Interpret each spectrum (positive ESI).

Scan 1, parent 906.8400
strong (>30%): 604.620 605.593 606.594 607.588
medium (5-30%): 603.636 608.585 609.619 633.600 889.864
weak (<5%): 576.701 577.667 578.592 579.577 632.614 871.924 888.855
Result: Ion formula probably C57H110NO6+. The selected precursor is its M+2 isotope peak. Retention time: 71.9 min.

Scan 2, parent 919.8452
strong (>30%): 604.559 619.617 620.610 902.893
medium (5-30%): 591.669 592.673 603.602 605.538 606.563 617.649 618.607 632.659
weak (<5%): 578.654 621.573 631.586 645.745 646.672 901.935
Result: Ion formula probably C57H111N2O6+. Another ion of the same compound would help confirm this. Retention time: 71.9 min.

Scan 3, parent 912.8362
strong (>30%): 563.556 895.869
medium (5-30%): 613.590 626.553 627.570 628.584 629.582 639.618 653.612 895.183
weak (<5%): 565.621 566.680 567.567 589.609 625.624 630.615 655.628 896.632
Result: Ion formula probably C59H110NO5+. This scan alone may not settle the call. Retention time: 71.9 min.

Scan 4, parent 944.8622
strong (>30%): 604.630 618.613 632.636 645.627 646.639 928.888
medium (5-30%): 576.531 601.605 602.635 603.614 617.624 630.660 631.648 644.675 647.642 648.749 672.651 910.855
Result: Ion formula probably C60H114NO6+. Retention time: 72.0 min.

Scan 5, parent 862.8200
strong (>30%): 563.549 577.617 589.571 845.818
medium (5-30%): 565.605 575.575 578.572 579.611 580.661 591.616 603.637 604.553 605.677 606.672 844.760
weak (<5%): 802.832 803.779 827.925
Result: Composition C55H108NO5+; not identified further. This scan alone may not settle the call. Retention time: 72.1 min.

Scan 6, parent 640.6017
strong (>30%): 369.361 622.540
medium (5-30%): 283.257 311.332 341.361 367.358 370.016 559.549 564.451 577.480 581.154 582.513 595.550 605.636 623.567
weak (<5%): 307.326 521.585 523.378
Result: Peaks explained: 367.358 C24H47O2+, 311.332 C21H43O+. Ion formula probably C43H78NO2+. Retention time: 72.1 min.

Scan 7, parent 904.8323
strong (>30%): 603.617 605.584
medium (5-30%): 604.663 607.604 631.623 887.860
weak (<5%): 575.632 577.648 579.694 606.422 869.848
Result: Composition C57H110NO6+; not identified further. This scan alone may not settle the call. Retention time: 72.1 min.

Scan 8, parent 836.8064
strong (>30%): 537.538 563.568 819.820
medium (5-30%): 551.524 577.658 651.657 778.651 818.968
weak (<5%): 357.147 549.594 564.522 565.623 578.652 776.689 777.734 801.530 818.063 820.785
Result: Ion formula probably C53H106NO5+. This scan alone may not settle the call. Much of the strong signal is not assigned to this ion. Retention time: 72.1 min.

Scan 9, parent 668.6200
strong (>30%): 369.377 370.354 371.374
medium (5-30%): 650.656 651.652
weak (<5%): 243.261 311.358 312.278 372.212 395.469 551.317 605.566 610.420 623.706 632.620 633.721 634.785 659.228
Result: Ion formula probably C41H82NO5+. This scan alone may not settle the call. Retention time: 72.1 min.

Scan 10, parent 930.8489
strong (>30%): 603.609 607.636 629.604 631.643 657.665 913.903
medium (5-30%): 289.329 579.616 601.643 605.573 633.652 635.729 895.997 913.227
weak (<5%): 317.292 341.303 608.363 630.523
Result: Ion formula probably C59H112NO6+. Retention time: 72.2 min.

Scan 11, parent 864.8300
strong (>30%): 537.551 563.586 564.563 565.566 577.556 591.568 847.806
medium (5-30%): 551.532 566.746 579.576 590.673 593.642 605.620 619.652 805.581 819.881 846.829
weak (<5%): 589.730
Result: Losses from the precursor: NH3 to 847.806. Ion formula probably C55H108NO5+. The selected precursor is its M+2 isotope peak. Retention time: 72.2 min.

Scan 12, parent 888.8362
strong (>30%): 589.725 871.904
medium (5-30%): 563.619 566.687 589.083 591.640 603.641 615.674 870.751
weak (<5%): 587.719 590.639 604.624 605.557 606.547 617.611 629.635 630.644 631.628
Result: Ion formula probably C57H110NO5+. This scan alone may not settle the call. Retention time: 72.2 min.

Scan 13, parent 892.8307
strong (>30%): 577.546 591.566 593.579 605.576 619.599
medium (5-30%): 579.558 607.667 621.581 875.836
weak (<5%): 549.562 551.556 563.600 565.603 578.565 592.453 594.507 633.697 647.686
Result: Composition C56H110NO6+; not identified further. This scan alone may not settle the call. Retention time: 72.2 min.

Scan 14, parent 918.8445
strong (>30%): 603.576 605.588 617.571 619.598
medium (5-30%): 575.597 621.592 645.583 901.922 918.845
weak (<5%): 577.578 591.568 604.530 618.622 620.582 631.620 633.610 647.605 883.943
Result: Ion formula probably C58H112NO6+. This scan alone may not settle the call. Retention time: 72.3 min.

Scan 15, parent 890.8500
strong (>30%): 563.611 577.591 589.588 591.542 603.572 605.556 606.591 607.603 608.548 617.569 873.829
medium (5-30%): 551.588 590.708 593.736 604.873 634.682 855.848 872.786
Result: Ion formula probably C57H112NO5+. This scan alone may not settle the call. Retention time: 72.3 min.

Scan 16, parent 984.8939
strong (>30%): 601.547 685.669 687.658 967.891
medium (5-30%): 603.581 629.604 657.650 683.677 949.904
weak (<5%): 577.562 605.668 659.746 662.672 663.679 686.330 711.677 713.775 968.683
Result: Ion formula probably C63H118NO6+. Retention time: 72.4 min.

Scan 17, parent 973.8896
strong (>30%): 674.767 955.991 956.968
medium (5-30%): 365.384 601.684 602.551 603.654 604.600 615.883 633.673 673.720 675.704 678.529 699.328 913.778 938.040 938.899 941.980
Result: Ion formula probably C61H117N2O6+. Another ion of the same compound would help confirm this. Retention time: 72.4 min.

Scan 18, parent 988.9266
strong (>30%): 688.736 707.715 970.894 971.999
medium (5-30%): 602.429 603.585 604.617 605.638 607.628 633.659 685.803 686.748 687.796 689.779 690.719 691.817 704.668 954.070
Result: Ion formula probably C63H122NO6+. Retention time: 72.4 min.

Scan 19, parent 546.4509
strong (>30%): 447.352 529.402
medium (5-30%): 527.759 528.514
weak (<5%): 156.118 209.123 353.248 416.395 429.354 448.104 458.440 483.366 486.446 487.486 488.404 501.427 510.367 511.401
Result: Ion formula probably C34H60NO4+. Retention time: 72.4 min.

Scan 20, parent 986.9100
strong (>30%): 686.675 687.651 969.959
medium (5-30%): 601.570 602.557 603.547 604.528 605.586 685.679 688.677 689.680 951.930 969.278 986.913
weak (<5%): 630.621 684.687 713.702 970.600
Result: Fragment formulas: 689.680 C46H89O3+, 687.651 C42H87O6+. Ion formula probably C63H120NO6+. Retention time: 72.5 min.

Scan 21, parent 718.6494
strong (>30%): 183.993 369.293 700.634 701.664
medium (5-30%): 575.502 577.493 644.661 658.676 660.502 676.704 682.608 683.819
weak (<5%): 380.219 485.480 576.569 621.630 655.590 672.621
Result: Ion formula probably C49H84NO2+. This scan alone may not settle the call. Retention time: 72.5 min.

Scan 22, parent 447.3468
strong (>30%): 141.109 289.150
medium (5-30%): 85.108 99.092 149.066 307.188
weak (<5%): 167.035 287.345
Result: Ion formula probably C28H47O4+. This scan alone may not settle the call. Much of the strong signal is not assigned to this ion. Retention time: 72.6 min.

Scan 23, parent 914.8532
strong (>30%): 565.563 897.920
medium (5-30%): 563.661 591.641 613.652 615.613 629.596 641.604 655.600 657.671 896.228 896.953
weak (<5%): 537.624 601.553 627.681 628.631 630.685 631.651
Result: Ion formula probably C59H112NO5+. This scan alone may not settle the call. Retention time: 72.6 min.

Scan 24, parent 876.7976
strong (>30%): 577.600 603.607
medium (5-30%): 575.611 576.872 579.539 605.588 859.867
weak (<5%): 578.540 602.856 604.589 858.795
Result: Composition C55H106NO6+; not identified further. This scan alone may not settle the call. Retention time: 72.7 min.

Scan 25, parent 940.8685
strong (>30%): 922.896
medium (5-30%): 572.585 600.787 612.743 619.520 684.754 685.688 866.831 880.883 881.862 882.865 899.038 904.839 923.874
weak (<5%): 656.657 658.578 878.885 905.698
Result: Ion formula probably C61H114NO5+. Retention time: 72.7 min.

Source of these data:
Organism: Mus musculus
MS platform: LTQ Orbitrap Velos
Preparation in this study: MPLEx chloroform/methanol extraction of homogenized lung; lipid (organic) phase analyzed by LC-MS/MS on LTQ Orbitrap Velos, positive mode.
Sample metadata: material: lung; method: lipidomics LC-MS/MS positive mode, LTQ Orbitrap Velos; time: 4 days
Title: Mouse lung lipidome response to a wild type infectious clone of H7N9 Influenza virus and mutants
Tags: omics, lipidomics, H7N9
Repository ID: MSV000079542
